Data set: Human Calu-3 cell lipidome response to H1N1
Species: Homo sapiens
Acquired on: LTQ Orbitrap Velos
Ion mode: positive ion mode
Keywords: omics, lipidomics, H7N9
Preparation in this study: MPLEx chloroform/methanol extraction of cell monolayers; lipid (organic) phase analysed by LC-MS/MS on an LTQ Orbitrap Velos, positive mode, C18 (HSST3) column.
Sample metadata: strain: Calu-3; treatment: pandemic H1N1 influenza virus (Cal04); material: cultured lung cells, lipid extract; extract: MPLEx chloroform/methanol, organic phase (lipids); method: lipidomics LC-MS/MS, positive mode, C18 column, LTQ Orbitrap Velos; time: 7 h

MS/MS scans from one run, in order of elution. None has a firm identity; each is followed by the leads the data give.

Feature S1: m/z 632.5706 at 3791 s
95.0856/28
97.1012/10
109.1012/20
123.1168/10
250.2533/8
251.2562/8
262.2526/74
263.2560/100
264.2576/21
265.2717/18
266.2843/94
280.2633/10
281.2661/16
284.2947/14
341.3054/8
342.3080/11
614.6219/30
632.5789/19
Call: Fragments with one fitting formula: 123.1168 C9H15+, 109.1012 C8H13+, 97.1012 C7H13+, 95.0856 C7H11+. Formula: undetermined. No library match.

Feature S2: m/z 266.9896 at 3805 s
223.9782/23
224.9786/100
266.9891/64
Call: Reads as inorganic or metal-containing ion.

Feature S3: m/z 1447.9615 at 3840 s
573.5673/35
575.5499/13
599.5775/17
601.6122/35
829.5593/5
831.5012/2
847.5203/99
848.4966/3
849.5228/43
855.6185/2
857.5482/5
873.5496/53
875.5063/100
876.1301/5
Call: Tentative composition C79H142NaO17P2+. Another ion of the same compound would help confirm this. Some main peaks are unassigned, so the spectrum may be mixed.

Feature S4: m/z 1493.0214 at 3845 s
143.8680/6
159.8415/7
184.0730/100 (C5H15NO4P+)
185.0765/8
300.0712/7
305.1628/6 (C11H31O5P2+)
338.8731/6
658.9188/7
710.3457/6
901.4323/13
902.4357/12
917.6008/7
971.0442/8
1193.5175/11
1245.8030/7
1263.0677/7
1297.5298/19
1298.2115/19
Call: Tentative composition C83H148NO17P2+. Likely class: Glycerophospholipids.

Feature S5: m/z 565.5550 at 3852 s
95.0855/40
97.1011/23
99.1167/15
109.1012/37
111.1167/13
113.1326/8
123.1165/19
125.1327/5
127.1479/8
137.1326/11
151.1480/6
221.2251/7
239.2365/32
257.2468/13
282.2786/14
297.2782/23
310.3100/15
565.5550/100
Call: Candidate ion formulas, none certain: C37H73O3+ (78% of fragment height). The first would be C37H72O3 as [M+H]+. Under C37H73O3+: assigned ions: 297.2782 C19H37O2+, 257.2468 C16H33O2+, 239.2365 C16H31O+, 151.1480 C11H19+, 137.1326 C10H17+, 127.1479 C9H19+, 125.1327 C9H17+, 123.1165 C9H15+, 113.1326 C8H17+, 111.1167 C8H15+, 109.1012 C8H13+, 99.1167 C7H15+, 97.1011 C7H13+, 95.0855 C7H11+. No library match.

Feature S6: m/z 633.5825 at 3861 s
93.0699/10 (C7H9+)
95.0856/100 (C7H11+)
97.1013/52 (C7H13+)
107.0856/10 (C8H11+)
109.1013/69 (C8H13+)
111.1168/22 (C8H15+)
121.1012/21 (C9H13+)
123.1168/31 (C9H15+)
135.1168/19 (C10H15+)
137.1325/11 (C10H17+)
149.1324/12 (C11H17+)
151.1480/4 (C11H19+)
163.1476/4 (C12H19+)
264.2682/26
265.2718/19
282.2781/7
368.3910/4
633.5739/15 (precursor)
Call: Tentative composition C41H77O4+. A better scan would help confirm this.

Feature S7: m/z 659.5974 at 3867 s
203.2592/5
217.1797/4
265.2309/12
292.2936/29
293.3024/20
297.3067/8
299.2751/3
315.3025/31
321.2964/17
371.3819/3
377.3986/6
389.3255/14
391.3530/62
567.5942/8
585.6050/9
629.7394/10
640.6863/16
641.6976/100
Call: The ion is C43H79O4+. A better scan would help confirm this. Some main peaks are unassigned, so the spectrum may be mixed.

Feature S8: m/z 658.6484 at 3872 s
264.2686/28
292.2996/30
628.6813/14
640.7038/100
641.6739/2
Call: The ion is C44H84NO2+. A better scan would help confirm this. Some main peaks are unassigned, so the spectrum may be mixed.

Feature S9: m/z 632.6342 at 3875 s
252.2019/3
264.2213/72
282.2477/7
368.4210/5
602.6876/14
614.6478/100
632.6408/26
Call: The ion is C42H82NO2+. A better scan would help confirm this. Some main peaks are unassigned, so the spectrum may be mixed.

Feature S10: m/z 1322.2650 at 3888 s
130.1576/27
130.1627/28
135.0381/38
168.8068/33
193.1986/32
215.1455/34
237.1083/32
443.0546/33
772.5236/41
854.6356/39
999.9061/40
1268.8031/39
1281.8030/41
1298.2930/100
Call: Tentative composition C84H166N2NaO6+. Another ion of the same compound would help confirm this.

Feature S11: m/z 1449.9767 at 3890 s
95.0855/6 (C7H11+)
97.1010/2
109.1012/3
121.1010/4
123.1166/2
135.1167/4
176.9918/4
195.0021/2
237.2210/2
256.9581/12 (C3H8NaO8P2+)
265.2522/5 (C18H33O+)
274.9687/100 (C3H10NaO9P2+)
573.4869/5
575.5023/41
601.5180/40
603.5343/5
849.4684/3
875.4756/2
Call: Tentative composition C79H144NaO17P2+.

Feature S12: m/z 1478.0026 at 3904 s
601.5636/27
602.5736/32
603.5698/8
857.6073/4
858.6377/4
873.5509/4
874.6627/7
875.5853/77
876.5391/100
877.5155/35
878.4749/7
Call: Tentative composition C81H148NaO17P2+. A better scan would help confirm this. Some main peaks are unassigned, so the spectrum may be mixed.

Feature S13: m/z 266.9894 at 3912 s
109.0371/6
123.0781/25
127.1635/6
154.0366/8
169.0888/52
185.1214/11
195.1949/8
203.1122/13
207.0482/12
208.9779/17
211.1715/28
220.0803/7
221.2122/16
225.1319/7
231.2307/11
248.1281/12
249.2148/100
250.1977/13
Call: Reads as inorganic or metal-containing ion. A better scan would help confirm this.

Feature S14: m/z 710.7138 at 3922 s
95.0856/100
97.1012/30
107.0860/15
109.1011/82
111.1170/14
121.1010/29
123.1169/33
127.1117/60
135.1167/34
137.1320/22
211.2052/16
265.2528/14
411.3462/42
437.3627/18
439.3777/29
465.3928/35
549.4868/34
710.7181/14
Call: Fragments with one fitting formula: 137.1320 C10H17+, 135.1167 C10H15+, 127.1117 C8H15O+, 123.1169 C9H15+, 121.1010 C9H13+, 111.1170 C8H15+, 109.1011 C8H13+, 107.0860 C8H11+, 97.1012 C7H13+, 95.0856 C7H11+. Formula: undetermined. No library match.

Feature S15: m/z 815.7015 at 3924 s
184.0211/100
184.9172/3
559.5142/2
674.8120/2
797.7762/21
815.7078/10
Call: Tentative composition C47H96N2O6P+. A better scan would help confirm this. Some main peaks are unassigned, so the spectrum may be mixed.

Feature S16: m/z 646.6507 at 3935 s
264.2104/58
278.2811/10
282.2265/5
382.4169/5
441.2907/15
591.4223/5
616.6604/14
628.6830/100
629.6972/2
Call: The ion is C43H84NO2+. A better scan would help confirm this. Some main peaks are unassigned, so the spectrum may be mixed.

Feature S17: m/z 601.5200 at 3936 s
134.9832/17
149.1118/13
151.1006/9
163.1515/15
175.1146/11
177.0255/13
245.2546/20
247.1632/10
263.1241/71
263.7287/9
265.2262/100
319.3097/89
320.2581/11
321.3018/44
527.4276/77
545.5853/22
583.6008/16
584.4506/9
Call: Tentative composition C39H69O4+. A better scan would help confirm this.

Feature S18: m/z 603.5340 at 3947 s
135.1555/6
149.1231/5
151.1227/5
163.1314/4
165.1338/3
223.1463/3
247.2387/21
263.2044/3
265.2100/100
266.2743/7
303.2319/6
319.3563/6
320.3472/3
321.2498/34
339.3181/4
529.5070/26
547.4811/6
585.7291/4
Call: The ion is C39H71O4+. A better scan would help confirm this.

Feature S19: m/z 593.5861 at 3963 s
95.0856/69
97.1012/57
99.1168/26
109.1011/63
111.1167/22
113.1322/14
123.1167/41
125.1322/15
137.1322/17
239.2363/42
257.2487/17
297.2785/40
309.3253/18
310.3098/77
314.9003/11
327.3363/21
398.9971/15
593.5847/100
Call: Fragments with one fitting formula: 137.1322 C10H17+, 125.1322 C9H17+, 123.1167 C9H15+, 113.1322 C8H17+, 111.1167 C8H15+, 109.1011 C8H13+, 99.1168 C7H15+, 97.1012 C7H13+, 95.0856 C7H11+. Formula: undetermined. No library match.

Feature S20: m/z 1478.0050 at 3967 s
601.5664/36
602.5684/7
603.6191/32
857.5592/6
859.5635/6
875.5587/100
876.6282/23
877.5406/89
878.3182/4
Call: Tentative composition C81H148NaO17P2+. A better scan would help confirm this. Some main peaks are unassigned, so the spectrum may be mixed.

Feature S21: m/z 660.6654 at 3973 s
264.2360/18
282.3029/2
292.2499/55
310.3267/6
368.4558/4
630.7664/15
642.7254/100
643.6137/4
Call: The ion is C44H86NO2+. A better scan would help confirm this. Some main peaks are unassigned, so the spectrum may be mixed.

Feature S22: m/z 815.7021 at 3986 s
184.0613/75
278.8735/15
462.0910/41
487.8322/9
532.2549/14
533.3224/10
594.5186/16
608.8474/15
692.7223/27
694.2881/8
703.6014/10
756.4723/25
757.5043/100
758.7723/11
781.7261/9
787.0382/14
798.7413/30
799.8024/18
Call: Tentative composition C47H96N2O6P+. A better scan would help confirm this. Some main peaks are unassigned, so the spectrum may be mixed.

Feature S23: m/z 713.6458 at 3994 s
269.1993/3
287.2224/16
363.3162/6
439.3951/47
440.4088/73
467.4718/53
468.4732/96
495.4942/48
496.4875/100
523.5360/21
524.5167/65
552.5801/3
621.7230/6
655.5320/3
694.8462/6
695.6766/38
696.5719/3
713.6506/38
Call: Tentative composition C43H86NO6+. What was isolated is the M+1 isotope of that ion.

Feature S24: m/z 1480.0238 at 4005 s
95.0854/5 (C7H11+)
97.1011/3
109.1012/4
121.1010/4 (C9H13+)
135.1164/4 (C10H15+)
176.9920/4
195.0026/3
247.2412/3
256.9578/11 (C3H8NaO8P2+)
265.2518/11 (C18H33O+)
274.9686/100 (C3H10NaO9P2+)
601.5174/7
602.5195/6
603.5332/66
604.5362/7
605.5441/5
613.2490/3
877.4908/5
Call: Likely formula C81H150O17P2 ([M+Na]+, ion C81H150NaO17P2+).

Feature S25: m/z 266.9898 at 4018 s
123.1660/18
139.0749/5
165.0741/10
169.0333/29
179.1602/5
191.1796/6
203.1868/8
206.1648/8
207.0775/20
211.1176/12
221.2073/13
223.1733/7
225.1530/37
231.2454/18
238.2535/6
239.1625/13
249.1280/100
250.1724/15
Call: Reads as inorganic or metal-containing ion. A better scan would help confirm this.
